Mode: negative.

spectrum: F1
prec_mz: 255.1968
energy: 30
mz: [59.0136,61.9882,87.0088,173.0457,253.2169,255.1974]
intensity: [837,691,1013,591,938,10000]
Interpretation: Ion formula probably C15H27O3-. The spectrum may be mixed. tR 12.7 min.

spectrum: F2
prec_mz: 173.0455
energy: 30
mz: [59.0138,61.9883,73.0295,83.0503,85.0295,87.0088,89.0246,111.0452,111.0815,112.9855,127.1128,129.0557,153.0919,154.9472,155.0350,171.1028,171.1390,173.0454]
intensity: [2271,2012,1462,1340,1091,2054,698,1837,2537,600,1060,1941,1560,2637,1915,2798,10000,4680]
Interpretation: Ion formula probably C7H9O5-. tR 12.7 min.

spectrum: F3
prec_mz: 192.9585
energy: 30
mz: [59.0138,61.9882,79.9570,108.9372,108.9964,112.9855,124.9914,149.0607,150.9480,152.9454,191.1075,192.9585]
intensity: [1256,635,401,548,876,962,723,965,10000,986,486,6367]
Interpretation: Probably not a sample metabolite as such: calcium adduct ion, CaC4H6O4Cl-. tR 12.7 min.

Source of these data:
Source: Homo sapiens
Acquired on: Thermo Q Exactive Orbitrap
Material: blood serum
Clinical group: healthy control
Treatment: ayahuasca
Run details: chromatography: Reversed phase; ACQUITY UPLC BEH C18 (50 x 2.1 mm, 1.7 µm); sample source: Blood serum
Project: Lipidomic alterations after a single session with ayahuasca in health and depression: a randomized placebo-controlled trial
